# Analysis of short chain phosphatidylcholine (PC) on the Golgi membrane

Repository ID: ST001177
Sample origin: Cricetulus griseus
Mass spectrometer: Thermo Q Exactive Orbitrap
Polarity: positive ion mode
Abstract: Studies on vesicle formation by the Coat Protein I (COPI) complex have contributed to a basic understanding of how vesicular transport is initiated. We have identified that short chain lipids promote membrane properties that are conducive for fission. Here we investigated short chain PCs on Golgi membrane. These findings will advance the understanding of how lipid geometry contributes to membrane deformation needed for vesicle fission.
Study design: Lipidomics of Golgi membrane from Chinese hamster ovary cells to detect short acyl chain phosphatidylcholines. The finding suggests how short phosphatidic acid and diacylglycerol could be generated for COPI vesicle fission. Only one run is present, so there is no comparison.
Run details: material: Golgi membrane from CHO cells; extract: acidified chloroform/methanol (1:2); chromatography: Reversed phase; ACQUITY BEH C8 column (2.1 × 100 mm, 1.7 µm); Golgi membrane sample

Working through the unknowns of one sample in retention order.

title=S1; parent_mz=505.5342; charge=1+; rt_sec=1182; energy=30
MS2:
151.148 25 C11H19+; 137.132 27 C10H17+; 123.117 57; 111.117 42 C8H15+; 109.101 80 C8H13+;
97.101 62 C7H13+; 95.086 66 C7H11+; 85.102 71 C6H13+; 85.065 28 C5H9O+; 83.086 67 C6H11+;
81.070 40 C6H9+; 71.086 97 C5H11+; 69.071 78 C5H9+; 57.071 100 C4H9+
Best ion formula, uncertain: C35H69O+. Confidence 0.69.
Possible structures for C35H68O [M+H]+ (probability): 0.07 pentatriaconta-9,26-dien-18-ol, CCCCCCCCC=CCCCCCCCC(O)CCCCCCCC=CCCCCCCCC; 0.04 pentatriacont-26-en-2-one, CCCCCCCCC=CCCCCCCCCCCCCCCCCCCCCCCCC(C)=O; 0.89 not listed

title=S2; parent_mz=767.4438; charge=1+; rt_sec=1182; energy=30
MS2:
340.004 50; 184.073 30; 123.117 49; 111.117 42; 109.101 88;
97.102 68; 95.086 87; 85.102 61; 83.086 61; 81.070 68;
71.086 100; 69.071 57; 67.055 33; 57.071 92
Low-mass fragments fit 111.117 C8H15+, 109.101 C8H13+, 97.102 C7H13+, 95.086 C7H11+, 85.102 C6H13+, 83.086 C6H11+, 81.070 C6H9+, 71.086 C5H11+, 69.071 C5H9+, 67.055 C5H7+.

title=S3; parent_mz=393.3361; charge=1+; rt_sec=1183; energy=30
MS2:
393.335 53 C25H45O3+ (precursor); 123.117 28; 121.101 35 C9H13+; 109.101 61 C8H13+; 97.102 51 C7H13+;
95.086 100 C7H11+; 83.086 71 C6H11+; 81.070 83 C6H9+; 71.086 27 C5H11+; 69.071 75 C5H9+;
67.055 48 C5H7+; 57.071 38 C4H9+; 57.034 35 C3H5O+; 55.055 33 C4H7+
A weak lead: MG 22:2, C25H46O4, [M+H-H2O]+. Confidence 0.91.

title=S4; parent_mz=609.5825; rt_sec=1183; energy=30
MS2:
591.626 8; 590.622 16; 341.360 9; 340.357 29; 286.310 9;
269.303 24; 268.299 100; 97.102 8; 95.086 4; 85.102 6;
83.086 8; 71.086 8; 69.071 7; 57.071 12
Low-mass fragments fit 97.102 C7H13+, 85.102 C6H13+, 83.086 C6H11+, 71.086 C5H11+, 69.071 C5H9+. The spectrum may be mixed.

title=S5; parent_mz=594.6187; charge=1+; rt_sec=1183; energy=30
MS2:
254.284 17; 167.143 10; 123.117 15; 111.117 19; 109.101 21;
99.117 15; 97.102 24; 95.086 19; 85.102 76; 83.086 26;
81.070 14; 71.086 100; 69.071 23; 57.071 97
Low-mass fragments fit 111.117 C8H15+, 109.101 C8H13+, 99.117 C7H15+, 97.102 C7H13+, 95.086 C7H11+, 85.102 C6H13+, 83.086 C6H11+, 81.070 C6H9+, 71.086 C5H11+, 69.071 C5H9+.

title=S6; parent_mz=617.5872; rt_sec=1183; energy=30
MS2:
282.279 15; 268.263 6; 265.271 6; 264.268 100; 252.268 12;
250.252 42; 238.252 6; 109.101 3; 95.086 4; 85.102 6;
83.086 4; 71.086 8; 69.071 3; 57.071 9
Low-mass fragments fit 85.102 C6H13+, 71.086 C5H11+.

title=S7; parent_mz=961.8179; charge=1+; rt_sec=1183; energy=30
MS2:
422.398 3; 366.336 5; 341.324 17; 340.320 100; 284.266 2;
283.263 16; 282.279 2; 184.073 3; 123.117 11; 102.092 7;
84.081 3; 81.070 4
Low-mass fragments fit 102.092 C5H12NO+.

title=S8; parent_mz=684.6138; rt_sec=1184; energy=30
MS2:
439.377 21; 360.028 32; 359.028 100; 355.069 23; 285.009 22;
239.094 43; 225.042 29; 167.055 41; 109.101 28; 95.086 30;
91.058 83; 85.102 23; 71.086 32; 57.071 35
Best ion formula, uncertain: C41H82NO6+. The spectrum may be mixed.

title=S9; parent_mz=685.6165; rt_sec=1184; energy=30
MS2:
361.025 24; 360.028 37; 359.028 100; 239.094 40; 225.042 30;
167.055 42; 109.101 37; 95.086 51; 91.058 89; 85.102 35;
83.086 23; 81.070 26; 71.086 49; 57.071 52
Best ion formula, uncertain: C41H82NO6+. What was isolated is the M+1 isotope of that ion. The spectrum may be mixed.

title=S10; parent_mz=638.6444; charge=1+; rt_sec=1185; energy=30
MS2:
621.636 38; 620.633 72; 284.294 60; 269.303 42; 266.284 36 C18H36N+;
265.271 46; 264.268 100; 252.269 39 C17H34N+; 250.252 56; 109.101 37 C8H13+;
95.086 40 C7H11+; 71.086 41 C5H11+; 60.045 39 C2H6NO+; 57.071 45 C4H9+
The ion is C41H84NO3+. Confidence 0.92.

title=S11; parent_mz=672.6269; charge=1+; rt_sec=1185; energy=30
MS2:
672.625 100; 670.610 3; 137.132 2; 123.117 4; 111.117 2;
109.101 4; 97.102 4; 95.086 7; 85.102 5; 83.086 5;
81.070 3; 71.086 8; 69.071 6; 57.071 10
Low-mass fragments fit 137.132 C10H17+, 111.117 C8H15+, 109.101 C8H13+, 97.102 C7H13+, 95.086 C7H11+, 85.102 C6H13+, 83.086 C6H11+, 81.070 C6H9+, 71.086 C5H11+, 69.071 C5H9+.

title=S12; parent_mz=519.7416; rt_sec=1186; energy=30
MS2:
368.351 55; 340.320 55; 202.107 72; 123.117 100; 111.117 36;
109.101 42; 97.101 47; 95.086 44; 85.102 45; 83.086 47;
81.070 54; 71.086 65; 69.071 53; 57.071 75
Low-mass fragments fit 111.117 C8H15+, 109.101 C8H13+, 97.101 C7H13+, 95.086 C7H11+, 85.102 C6H13+, 83.086 C6H11+, 81.070 C6H9+, 71.086 C5H11+, 69.071 C5H9+. The spectrum may be mixed.

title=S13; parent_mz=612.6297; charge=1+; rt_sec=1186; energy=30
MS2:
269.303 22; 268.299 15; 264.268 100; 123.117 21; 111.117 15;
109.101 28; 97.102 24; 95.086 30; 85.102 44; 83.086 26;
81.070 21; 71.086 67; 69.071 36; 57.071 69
Low-mass fragments fit 111.117 C8H15+, 109.101 C8H13+, 97.102 C7H13+, 95.086 C7H11+, 85.102 C6H13+, 83.086 C6H11+, 81.070 C6H9+, 71.086 C5H11+, 69.071 C5H9+.

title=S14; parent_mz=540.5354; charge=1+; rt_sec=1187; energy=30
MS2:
285.298 19; 284.294 94; 257.266 18; 256.263 100; 123.117 14;
109.101 20 C8H13+; 97.102 16 C7H13+; 95.086 34 C7H11+; 85.102 29 C6H13+; 83.086 18 C6H11+;
81.070 19 C6H9+; 71.086 40 C5H11+; 69.071 12 C5H9+; 57.071 42 C4H9+
Best ion formula, uncertain: C34H70NO3+. Confidence 0.66.

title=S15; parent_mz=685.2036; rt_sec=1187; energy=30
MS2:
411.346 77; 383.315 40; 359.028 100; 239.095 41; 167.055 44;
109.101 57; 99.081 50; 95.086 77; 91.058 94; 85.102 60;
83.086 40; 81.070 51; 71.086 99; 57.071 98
Low-mass fragments fit 109.101 C8H13+, 99.081 C6H11O+, 95.086 C7H11+, 85.102 C6H13+, 83.086 C6H11+, 81.070 C6H9+, 71.086 C5H11+. The spectrum may be mixed.

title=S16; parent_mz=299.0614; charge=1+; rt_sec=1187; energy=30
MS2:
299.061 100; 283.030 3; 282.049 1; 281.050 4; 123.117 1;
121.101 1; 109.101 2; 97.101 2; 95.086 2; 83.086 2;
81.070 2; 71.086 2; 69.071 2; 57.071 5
Low-mass fragments fit 97.101 C7H13+, 95.086 C7H11+, 83.086 C6H11+, 81.070 C6H9+, 71.086 C5H11+, 69.071 C5H9+.

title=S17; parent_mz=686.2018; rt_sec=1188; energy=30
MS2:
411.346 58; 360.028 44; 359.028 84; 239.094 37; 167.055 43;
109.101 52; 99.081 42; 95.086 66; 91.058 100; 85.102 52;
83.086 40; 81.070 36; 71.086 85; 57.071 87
Low-mass fragments fit 109.101 C8H13+, 99.081 C6H11O+, 95.086 C7H11+, 85.102 C6H13+, 83.086 C6H11+, 81.070 C6H9+, 71.086 C5H11+. The spectrum may be mixed.

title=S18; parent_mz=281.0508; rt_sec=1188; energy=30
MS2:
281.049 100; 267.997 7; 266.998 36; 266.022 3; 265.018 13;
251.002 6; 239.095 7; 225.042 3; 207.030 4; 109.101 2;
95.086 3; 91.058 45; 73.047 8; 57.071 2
Likely siloxane background ion. Confidence 0.95.

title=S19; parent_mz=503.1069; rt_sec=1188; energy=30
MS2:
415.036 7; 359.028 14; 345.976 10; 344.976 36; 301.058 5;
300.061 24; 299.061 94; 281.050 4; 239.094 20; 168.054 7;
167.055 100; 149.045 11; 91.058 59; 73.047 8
Likely siloxane background ion. Confidence 0.95.

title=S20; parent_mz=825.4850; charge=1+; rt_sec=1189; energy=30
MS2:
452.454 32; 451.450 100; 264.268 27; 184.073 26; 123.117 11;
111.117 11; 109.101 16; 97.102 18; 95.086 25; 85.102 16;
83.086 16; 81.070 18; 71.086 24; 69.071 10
Low-mass fragments fit 111.117 C8H15+, 109.101 C8H13+, 97.102 C7H13+, 95.086 C7H11+, 85.102 C6H13+, 83.086 C6H11+, 81.070 C6H9+, 71.086 C5H11+, 69.071 C5H9+.

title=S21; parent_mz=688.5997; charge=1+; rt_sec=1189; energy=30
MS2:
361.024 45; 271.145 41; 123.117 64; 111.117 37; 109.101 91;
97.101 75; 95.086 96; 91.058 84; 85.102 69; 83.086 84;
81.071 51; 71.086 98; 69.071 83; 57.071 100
Low-mass fragments fit 111.117 C8H15+, 109.101 C8H13+, 97.101 C7H13+, 95.086 C7H11+, 85.102 C6H13+, 83.086 C6H11+, 81.071 C6H9+, 71.086 C5H11+, 69.071 C5H9+.

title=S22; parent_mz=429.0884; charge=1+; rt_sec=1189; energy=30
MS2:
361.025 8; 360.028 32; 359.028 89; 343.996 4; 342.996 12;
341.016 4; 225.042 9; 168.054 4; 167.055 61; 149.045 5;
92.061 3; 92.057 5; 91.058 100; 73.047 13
Likely siloxane background ion. Confidence 0.95.

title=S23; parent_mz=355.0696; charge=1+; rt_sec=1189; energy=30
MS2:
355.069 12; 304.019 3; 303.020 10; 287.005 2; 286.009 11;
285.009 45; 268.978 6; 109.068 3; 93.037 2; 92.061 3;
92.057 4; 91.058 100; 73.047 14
Likely siloxane background ion. Confidence 0.95.

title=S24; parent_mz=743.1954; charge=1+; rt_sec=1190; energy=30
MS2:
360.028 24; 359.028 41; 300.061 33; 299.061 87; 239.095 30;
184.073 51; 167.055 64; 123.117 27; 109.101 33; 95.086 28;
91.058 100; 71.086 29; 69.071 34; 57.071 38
Low-mass fragments fit 109.101 C8H13+, 95.086 C7H11+, 71.086 C5H11+, 69.071 C5H9+.

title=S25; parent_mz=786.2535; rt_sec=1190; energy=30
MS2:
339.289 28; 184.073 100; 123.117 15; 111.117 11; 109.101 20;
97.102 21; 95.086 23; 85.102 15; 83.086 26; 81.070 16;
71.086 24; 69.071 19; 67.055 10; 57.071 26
Low-mass fragments fit 111.117 C8H15+, 109.101 C8H13+, 97.102 C7H13+, 95.086 C7H11+, 85.102 C6H13+, 83.086 C6H11+, 81.070 C6H9+, 71.086 C5H11+, 69.071 C5H9+, 67.055 C5H7+.

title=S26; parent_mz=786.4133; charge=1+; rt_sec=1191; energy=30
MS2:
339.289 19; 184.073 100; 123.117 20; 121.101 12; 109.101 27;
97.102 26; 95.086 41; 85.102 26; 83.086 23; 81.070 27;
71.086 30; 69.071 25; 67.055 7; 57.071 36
Low-mass fragments fit 121.101 C9H13+, 109.101 C8H13+, 97.102 C7H13+, 95.086 C7H11+, 85.102 C6H13+, 83.086 C6H11+, 81.070 C6H9+, 71.086 C5H11+, 69.071 C5H9+, 67.055 C5H7+.

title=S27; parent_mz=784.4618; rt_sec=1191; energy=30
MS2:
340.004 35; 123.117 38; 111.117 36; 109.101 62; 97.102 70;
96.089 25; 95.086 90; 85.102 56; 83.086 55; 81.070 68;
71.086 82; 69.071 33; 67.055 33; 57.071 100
Low-mass fragments fit 111.117 C8H15+, 109.101 C8H13+, 97.102 C7H13+, 95.086 C7H11+, 85.102 C6H13+, 83.086 C6H11+, 81.070 C6H9+, 71.086 C5H11+.

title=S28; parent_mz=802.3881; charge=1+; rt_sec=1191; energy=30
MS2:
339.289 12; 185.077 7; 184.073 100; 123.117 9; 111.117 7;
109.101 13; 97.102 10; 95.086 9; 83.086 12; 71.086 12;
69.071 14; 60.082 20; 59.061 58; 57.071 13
Low-mass fragments fit 111.117 C8H15+, 109.101 C8H13+, 97.102 C7H13+, 95.086 C7H11+, 83.086 C6H11+, 71.086 C5H11+, 69.071 C5H9+.

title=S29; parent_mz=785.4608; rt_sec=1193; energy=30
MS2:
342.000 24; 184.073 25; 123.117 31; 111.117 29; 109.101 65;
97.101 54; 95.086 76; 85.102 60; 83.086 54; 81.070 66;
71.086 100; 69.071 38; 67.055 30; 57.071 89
Low-mass fragments fit 111.117 C8H15+, 109.101 C8H13+, 97.101 C7H13+, 95.086 C7H11+, 85.102 C6H13+, 83.086 C6H11+, 81.070 C6H9+, 71.086 C5H11+, 69.071 C5H9+, 67.055 C5H7+.
